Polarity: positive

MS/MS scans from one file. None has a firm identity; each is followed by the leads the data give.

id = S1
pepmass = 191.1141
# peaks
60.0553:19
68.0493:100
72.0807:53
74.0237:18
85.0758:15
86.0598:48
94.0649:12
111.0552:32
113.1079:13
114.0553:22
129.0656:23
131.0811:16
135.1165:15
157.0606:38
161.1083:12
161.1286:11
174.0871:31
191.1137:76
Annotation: Tentatively gamma-Hydroxy-arginine, N=C(N)NCC(O)CC(N)C(=O)O (C6H14N4O3, [M+H]+). Likely class: Carboxylic acids and derivatives.
Structure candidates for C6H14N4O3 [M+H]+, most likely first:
  gamma-Hydroxy-arginine, N=C(N)NCC(O)CC(N)C(=O)O 61%
  something else 39%
Peak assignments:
  68.0493 = C4H6N+ (C2H9N3O3 lost)
  72.0807 = C4H10N+ (C2H5N3O3 lost)
  74.0237 = C2H4NO2+ (C4H11N3O lost)
  85.0758 = C4H9N2+ (C2H6N2O3 lost)
  86.0598 = C4H8NO+ (C2H7N3O2 lost)
  111.0552 = C5H7N2O+ (CH8N2O2 lost)
  114.0553 = C5H8NO2+ (CH7N3O lost)
  129.0656 = C5H9N2O2+ (CH6N2O lost)
  131.0811 = C5H11N2O2+ (CH4N2O lost)
  174.0871 = C6H12N3O3+ (NH3 lost)
  191.1137 = C6H15N4O3+ precursor

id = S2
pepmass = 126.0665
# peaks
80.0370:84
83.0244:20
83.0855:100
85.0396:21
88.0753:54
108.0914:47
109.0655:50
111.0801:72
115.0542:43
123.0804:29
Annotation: Small ions: 109.0655 C7H9O+, 85.0396 C3H5N2O+, 83.0244 C3H3N2O+.

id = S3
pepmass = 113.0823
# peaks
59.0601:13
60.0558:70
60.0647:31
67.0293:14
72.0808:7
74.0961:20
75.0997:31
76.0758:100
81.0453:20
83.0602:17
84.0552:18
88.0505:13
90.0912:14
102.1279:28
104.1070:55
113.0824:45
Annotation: Small ions: 90.0912 C4H12NO+, 84.0552 C3H6N3+, 83.0602 C4H7N2+, 81.0453 C4H5N2+, 76.0758 C3H10NO+, 74.0961 C4H12N+, 72.0808 C4H10N+, 67.0293 C3H3N2+, 59.0601 C2H7N2+.

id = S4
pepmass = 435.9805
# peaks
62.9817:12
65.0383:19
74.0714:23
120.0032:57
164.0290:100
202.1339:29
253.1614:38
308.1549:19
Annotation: Small ions: 74.0714 C2H8N3+, 65.0383 C5H5+.

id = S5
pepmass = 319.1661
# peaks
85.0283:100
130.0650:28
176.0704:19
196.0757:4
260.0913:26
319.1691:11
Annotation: Tentatively C[N+](C)(C)CC(CC(=O)[O-])OC(=O)Cc1c[nH]c2ccccc12 (C17H22N2O4, [M+H]+).
Structure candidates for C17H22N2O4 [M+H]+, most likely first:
  C[N+](C)(C)CC(CC(=O)[O-])OC(=O)Cc1c[nH]c2ccccc12 70%
  something else 30%
Peak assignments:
  85.0283 = C4H5O2+
  130.0650 = C9H8N+ (C8H15NO4 lost)
  176.0704 = C10H10NO2+ (C7H13NO2 lost)
  260.0913 = C14H14NO4+ (C3H9N lost)

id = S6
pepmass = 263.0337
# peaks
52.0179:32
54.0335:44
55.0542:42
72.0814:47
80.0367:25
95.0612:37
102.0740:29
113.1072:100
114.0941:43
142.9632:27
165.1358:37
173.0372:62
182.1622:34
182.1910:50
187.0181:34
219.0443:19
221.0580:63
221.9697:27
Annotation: Precursor loses CO2 to 219.0443. Small ions: 72.0814 C4H10N+, 55.0542 C4H7+, 54.0335 C3H4N+, 52.0179 C3H2N+.

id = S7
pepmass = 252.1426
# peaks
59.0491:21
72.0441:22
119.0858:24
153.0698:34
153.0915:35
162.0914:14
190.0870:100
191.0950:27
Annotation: Small ions: 119.0858 C9H11+, 72.0441 C3H6NO+, 59.0491 C3H7O+.

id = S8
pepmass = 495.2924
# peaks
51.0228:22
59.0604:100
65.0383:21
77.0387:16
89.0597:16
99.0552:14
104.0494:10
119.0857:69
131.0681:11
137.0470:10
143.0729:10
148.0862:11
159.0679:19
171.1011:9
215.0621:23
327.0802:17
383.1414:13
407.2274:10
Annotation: Small ions: 148.0862 C8H10N3+, 119.0857 C9H11+, 104.0494 C7H6N+, 99.0552 C4H7N2O+, 89.0597 C4H9O2+, 77.0387 C6H5+, 65.0383 C5H5+, 59.0604 C2H7N2+, 51.0228 C4H3+. Possible markers: 89.0597 (polyethylene glycol unit).

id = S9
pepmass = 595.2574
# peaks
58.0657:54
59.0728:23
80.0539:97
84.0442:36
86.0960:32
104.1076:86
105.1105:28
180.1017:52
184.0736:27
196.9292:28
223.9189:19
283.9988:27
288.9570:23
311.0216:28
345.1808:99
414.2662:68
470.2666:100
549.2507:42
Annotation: Precursor loses CH2O2 to 549.2507. Small ions: 104.1076 C5H14NO+, 86.0960 C5H12N+, 84.0442 C4H6NO+, 58.0657 C3H8N+. Possible markers: 104.1076 (choline), 84.0442 (glutamate or glutamine fragment).

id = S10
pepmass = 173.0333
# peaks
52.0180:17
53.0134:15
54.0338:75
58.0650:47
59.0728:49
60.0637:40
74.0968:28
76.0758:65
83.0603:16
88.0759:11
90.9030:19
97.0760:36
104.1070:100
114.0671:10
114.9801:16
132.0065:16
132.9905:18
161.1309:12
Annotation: Small ions: 54.0338 C3H4N+, 53.0134 C2HN2+, 52.0180 C3H2N+.

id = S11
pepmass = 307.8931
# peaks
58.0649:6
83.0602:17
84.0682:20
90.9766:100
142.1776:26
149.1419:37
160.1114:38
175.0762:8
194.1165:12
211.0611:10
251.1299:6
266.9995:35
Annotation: Small ions: 83.0602 C4H7N2+, 58.0649 C3H8N+.

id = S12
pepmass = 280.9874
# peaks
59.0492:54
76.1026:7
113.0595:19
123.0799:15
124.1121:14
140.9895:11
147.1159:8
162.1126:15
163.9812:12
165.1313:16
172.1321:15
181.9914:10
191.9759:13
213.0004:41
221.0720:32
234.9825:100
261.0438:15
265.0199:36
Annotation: Precursor loses CH2O2 to 234.9825. Small ions: 59.0492 C3H7O+.

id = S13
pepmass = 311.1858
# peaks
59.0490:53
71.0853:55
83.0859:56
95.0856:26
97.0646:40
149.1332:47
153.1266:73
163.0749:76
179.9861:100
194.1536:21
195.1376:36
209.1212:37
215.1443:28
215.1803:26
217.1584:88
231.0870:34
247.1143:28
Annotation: Precursor loses C6H10O5 to 149.1332. Small ions: 97.0646 C6H9O+, 95.0856 C7H11+, 83.0859 C6H11+, 71.0853 C5H11+, 59.0490 C3H7O+.

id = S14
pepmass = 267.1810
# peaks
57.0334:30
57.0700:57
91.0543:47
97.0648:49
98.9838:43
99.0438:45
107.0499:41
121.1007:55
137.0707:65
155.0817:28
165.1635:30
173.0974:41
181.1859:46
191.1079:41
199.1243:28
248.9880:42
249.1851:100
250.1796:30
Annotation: Small ions: 165.1635 C12H21+, 155.0817 C7H11N2O2+, 137.0707 C7H9N2O+, 121.1007 C9H13+, 57.0700 C4H9+, 57.0334 C3H5O+.

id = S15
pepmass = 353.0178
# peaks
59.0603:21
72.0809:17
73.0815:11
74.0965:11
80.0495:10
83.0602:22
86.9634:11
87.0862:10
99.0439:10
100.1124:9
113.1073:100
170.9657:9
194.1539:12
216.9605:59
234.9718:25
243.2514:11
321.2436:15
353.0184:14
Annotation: Small ions: 113.1073 C6H13N2+, 100.1124 C6H14N+, 99.0439 C5H7O2+, 83.0602 C4H7N2+, 80.0495 C5H6N+, 74.0965 C4H12N+, 72.0809 C4H10N+, 59.0603 C2H7N2+.
